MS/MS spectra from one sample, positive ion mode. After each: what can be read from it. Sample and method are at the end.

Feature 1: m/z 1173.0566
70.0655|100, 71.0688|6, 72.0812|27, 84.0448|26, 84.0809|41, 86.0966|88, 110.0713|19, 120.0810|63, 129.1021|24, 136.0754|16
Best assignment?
Fragments with one fitting formula: 136.0754 C8H10NO+, 129.1021 C6H13N2O+, 120.0810 C8H10N+, 110.0713 C5H8N3+, 86.0966 C5H12N+, 84.0809 C5H10N+, 84.0448 C4H6NO+, 72.0812 C4H10N+, 70.0655 C4H8N+. It comes off at 4.6 min.

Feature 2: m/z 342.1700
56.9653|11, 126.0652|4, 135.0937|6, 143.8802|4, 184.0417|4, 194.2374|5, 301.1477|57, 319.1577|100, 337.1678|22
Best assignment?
Best ion formula, uncertain: C20H24NO4+. Much of the strong signal is not assigned to this ion. It comes off at 5.8 min.

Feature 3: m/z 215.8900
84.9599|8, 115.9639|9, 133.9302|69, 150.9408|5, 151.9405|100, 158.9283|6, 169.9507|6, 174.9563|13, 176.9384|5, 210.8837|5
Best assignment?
Likely inorganic or metal-containing ion. (p = 0.80). It comes off at 11.9 min.

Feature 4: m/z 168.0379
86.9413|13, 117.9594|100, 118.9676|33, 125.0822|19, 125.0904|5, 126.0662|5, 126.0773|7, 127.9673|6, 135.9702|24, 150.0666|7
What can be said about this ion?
Not annotated. It comes off at 11.0 min.

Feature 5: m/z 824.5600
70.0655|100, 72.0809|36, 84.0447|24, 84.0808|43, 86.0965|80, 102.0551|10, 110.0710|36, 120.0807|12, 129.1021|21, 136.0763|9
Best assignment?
Fragments with one fitting formula: 136.0763 C8H10NO+, 129.1021 C6H13N2O+, 120.0807 C8H10N+, 110.0710 C5H8N3+, 102.0551 C4H8NO2+, 86.0965 C5H12N+, 84.0808 C5H10N+, 84.0447 C4H6NO+, 72.0809 C4H10N+, 70.0655 C4H8N+. It comes off at 3.8 min.

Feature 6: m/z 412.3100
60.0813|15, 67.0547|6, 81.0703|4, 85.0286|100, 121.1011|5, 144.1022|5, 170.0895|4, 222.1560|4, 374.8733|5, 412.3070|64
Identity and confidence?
Fragments with one fitting formula: 144.1022 C7H14NO2+, 85.0286 C4H5O2+, 67.0547 C5H7+, 60.0813 C3H10N+. It comes off at 5.2 min.

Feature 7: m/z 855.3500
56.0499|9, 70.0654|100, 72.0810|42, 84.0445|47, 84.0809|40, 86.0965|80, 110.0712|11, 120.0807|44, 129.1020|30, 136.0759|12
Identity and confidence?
Fragments with one fitting formula: 136.0759 C8H10NO+, 129.1020 C6H13N2O+, 120.0807 C8H10N+, 110.0712 C5H8N3+, 86.0965 C5H12N+, 84.0809 C5H10N+, 84.0445 C4H6NO+, 72.0810 C4H10N+, 70.0654 C4H8N+, 56.0499 C3H6N+. It comes off at 4.2 min.

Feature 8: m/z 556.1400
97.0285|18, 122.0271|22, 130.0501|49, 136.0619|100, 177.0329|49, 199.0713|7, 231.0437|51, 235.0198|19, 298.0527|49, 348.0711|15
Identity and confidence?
Fragments with one fitting formula: 136.0619 C5H6N5+, 130.0501 C5H8NO3+, 97.0285 C5H5O2+. It comes off at 0.3 min.

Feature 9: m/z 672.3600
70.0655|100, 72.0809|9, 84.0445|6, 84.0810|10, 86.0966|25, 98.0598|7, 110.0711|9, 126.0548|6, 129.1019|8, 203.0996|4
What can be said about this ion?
Fragments with one fitting formula: 129.1019 C6H13N2O+, 126.0548 C6H8NO2+, 110.0711 C5H8N3+, 98.0598 C5H8NO+, 86.0966 C5H12N+, 84.0810 C5H10N+, 84.0445 C4H6NO+, 72.0809 C4H10N+, 70.0655 C4H8N+. It comes off at 2.9 min.

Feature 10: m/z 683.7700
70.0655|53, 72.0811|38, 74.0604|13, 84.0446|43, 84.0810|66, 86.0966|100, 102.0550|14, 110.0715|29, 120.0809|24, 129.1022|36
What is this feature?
Fragments with one fitting formula: 129.1022 C6H13N2O+, 120.0809 C8H10N+, 110.0715 C5H8N3+, 102.0550 C4H8NO2+, 86.0966 C5H12N+, 84.0810 C5H10N+, 84.0446 C4H6NO+, 74.0604 C3H8NO+, 72.0811 C4H10N+, 70.0655 C4H8N+. It comes off at 4.5 min.

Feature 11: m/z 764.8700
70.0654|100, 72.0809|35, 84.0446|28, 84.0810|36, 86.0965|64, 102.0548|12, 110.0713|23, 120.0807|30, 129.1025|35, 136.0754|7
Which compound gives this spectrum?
Fragments with one fitting formula: 136.0754 C8H10NO+, 129.1025 C6H13N2O+, 120.0807 C8H10N+, 110.0713 C5H8N3+, 102.0548 C4H8NO2+, 86.0965 C5H12N+, 84.0810 C5H10N+, 84.0446 C4H6NO+, 72.0809 C4H10N+, 70.0654 C4H8N+. It comes off at 3.8 min.

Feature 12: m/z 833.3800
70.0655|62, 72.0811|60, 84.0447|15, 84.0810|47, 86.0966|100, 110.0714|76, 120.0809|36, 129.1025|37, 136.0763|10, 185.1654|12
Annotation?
Fragments with one fitting formula: 136.0763 C8H10NO+, 129.1025 C6H13N2O+, 120.0809 C8H10N+, 110.0714 C5H8N3+, 86.0966 C5H12N+, 84.0810 C5H10N+, 84.0447 C4H6NO+, 72.0811 C4H10N+, 70.0655 C4H8N+. It comes off at 4.5 min.

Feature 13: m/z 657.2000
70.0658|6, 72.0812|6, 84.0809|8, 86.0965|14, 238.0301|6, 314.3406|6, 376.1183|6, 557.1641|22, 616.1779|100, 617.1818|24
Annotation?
Fragments with one fitting formula: 86.0965 C5H12N+, 84.0809 C5H10N+, 72.0812 C4H10N+. It comes off at 5.4 min.

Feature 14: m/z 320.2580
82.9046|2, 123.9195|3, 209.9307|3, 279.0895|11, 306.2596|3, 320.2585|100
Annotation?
Best ion formula, uncertain: C20H34NO2+. It comes off at 7.5 min.

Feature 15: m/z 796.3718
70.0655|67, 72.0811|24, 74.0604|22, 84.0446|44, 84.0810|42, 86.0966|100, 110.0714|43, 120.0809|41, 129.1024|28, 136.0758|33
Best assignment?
Fragments with one fitting formula: 136.0758 C8H10NO+, 129.1024 C6H13N2O+, 120.0809 C8H10N+, 110.0714 C5H8N3+, 86.0966 C5H12N+, 84.0810 C5H10N+, 84.0446 C4H6NO+, 74.0604 C3H8NO+, 72.0811 C4H10N+, 70.0655 C4H8N+. It comes off at 4.7 min.

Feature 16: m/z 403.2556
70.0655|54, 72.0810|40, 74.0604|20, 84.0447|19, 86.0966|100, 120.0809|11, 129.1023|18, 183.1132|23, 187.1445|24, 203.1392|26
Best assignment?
Likely formula C18H34N4O6 ([M+H]+, ion C18H35N4O6+). (p = 0.85). It comes off at 2.2 min.
Peak formulas, by exact mass: 70.0655 C4H8N+; 72.0810 C4H10N+; 74.0604 C3H8NO+; 84.0447 C4H6NO+; 86.0966 C5H12N+; 120.0809 C8H10N+; 129.1023 C6H13N2O+; 183.1132 C9H15N2O2+; 187.1445 C9H19N2O2+; 203.1392 C9H19N2O3+

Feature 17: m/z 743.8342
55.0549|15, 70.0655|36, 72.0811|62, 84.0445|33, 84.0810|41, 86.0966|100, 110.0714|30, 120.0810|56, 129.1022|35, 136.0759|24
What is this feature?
Fragments with one fitting formula: 136.0759 C8H10NO+, 129.1022 C6H13N2O+, 120.0810 C8H10N+, 110.0714 C5H8N3+, 86.0966 C5H12N+, 84.0810 C5H10N+, 84.0445 C4H6NO+, 72.0811 C4H10N+, 70.0655 C4H8N+, 55.0549 C4H7+. It comes off at 4.8 min.

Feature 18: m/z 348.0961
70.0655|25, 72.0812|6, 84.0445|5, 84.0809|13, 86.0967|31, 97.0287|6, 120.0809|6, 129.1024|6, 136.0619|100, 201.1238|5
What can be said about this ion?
Best ion formula, uncertain: C14H19KN3O5+. This ion alone may not settle the call. It comes off at 0.5 min.

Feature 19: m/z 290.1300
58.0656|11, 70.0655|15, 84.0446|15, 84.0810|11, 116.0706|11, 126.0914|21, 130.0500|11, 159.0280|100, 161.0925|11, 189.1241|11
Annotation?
Fragments with one fitting formula: 161.0925 C6H13N2O3+, 126.0914 C7H12NO+, 84.0810 C5H10N+, 84.0446 C4H6NO+, 70.0655 C4H8N+, 58.0656 C3H8N+. It comes off at 0.3 min.

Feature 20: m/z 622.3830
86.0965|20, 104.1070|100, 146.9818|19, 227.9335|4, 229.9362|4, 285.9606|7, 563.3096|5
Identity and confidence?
Tentatively the lipid LPC 24:4 (C32H58NO7P, [M+Na]+). (p = 0.67). It comes off at 7.0 min.
Peak formulas, by exact mass: 86.0965 C5H12N+; 104.1070 C5H14NO+; 146.9818 C2H5NaO4P+; 563.3096 C29H49NaO7P+ (loss of C3H9N)

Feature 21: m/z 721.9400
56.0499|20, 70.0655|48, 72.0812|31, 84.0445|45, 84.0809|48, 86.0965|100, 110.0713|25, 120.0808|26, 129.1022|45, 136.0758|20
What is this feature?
Fragments with one fitting formula: 136.0758 C8H10NO+, 129.1022 C6H13N2O+, 120.0808 C8H10N+, 110.0713 C5H8N3+, 86.0965 C5H12N+, 84.0809 C5H10N+, 84.0445 C4H6NO+, 72.0812 C4H10N+, 70.0655 C4H8N+, 56.0499 C3H6N+. It comes off at 4.5 min.

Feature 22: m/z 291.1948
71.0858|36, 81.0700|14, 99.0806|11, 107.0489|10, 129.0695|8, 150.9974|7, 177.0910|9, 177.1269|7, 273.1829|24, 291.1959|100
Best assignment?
Best ion formula, uncertain: C18H27O3+. (p = 0.79). It comes off at 4.2 min.
Peak formulas, by exact mass: 71.0858 C5H11+; 81.0700 C6H9+; 99.0806 C6H11O+; 107.0489 C7H7O+; 129.0695 C10H9+; 177.0910 C11H13O2+; 177.1269 C12H17O+; 291.1959 C18H27O3+ (precursor)

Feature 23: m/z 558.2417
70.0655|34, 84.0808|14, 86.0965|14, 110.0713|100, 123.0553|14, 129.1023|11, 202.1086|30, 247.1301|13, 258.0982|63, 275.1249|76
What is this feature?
Fragments with one fitting formula: 129.1023 C6H13N2O+, 123.0553 C6H7N2O+, 110.0713 C5H8N3+, 86.0965 C5H12N+, 84.0808 C5H10N+, 70.0655 C4H8N+. Tentative formulas, best first: C24H40N5O6S2+ (score 0.27, explains 100%). It comes off at 2.5 min.

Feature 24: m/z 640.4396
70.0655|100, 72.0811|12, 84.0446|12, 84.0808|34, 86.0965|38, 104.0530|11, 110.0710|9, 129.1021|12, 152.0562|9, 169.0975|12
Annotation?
Likely formula C31H57N7O7 ([M+H]+, ion C31H58N7O7+). (p = 0.87). It comes off at 2.6 min.
Peak formulas, by exact mass: 70.0655 C4H8N+; 72.0811 C4H10N+; 84.0446 C4H6NO+; 84.0808 C5H10N+; 86.0965 C5H12N+; 110.0710 C5H8N3+; 129.1021 C6H13N2O+; 169.0975 C8H13N2O2+

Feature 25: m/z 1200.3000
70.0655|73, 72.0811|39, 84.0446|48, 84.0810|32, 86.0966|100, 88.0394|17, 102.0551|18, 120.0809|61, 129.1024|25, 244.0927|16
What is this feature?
Fragments with one fitting formula: 129.1024 C6H13N2O+, 120.0809 C8H10N+, 102.0551 C4H8NO2+, 88.0394 C3H6NO2+, 86.0966 C5H12N+, 84.0810 C5H10N+, 84.0446 C4H6NO+, 72.0811 C4H10N+, 70.0655 C4H8N+. It comes off at 4.8 min.

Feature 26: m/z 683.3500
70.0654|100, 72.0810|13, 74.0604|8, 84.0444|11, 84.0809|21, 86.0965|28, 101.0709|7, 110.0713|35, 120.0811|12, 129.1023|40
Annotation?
Fragments with one fitting formula: 129.1023 C6H13N2O+, 120.0811 C8H10N+, 110.0713 C5H8N3+, 101.0709 C4H9N2O+, 86.0965 C5H12N+, 84.0809 C5H10N+, 84.0444 C4H6NO+, 74.0604 C3H8NO+, 72.0810 C4H10N+, 70.0654 C4H8N+. It comes off at 2.9 min.

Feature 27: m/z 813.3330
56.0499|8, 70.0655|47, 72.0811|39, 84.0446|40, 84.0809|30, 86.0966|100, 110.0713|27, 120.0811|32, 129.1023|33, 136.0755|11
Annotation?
Fragments with one fitting formula: 136.0755 C8H10NO+, 129.1023 C6H13N2O+, 120.0811 C8H10N+, 110.0713 C5H8N3+, 86.0966 C5H12N+, 84.0809 C5H10N+, 84.0446 C4H6NO+, 72.0811 C4H10N+, 70.0655 C4H8N+, 56.0499 C3H6N+. It comes off at 4.9 min.

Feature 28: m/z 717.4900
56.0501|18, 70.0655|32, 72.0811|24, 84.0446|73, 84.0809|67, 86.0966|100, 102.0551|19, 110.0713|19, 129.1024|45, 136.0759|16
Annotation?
Fragments with one fitting formula: 136.0759 C8H10NO+, 129.1024 C6H13N2O+, 110.0713 C5H8N3+, 102.0551 C4H8NO2+, 86.0966 C5H12N+, 84.0809 C5H10N+, 84.0446 C4H6NO+, 72.0811 C4H10N+, 70.0655 C4H8N+, 56.0501 C3H6N+. Tentative formulas, best first: C37H69N2O11+ (score 0.25, explains 90%). It comes off at 4.5 min.

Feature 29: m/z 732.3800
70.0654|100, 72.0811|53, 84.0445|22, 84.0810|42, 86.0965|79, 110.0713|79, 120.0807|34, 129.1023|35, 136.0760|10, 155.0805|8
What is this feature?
Fragments with one fitting formula: 136.0760 C8H10NO+, 129.1023 C6H13N2O+, 120.0807 C8H10N+, 110.0713 C5H8N3+, 86.0965 C5H12N+, 84.0810 C5H10N+, 84.0445 C4H6NO+, 72.0811 C4H10N+, 70.0654 C4H8N+. It comes off at 3.7 min.

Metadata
Organism or sample type: Mus musculus
Acquired on: Q Exactive
Preparation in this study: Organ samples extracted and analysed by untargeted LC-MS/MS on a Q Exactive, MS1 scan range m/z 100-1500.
Sex: female
Material: spleen
Data set: ABX 3D Mouse Plates 22-28
Keywords: 3DMouse
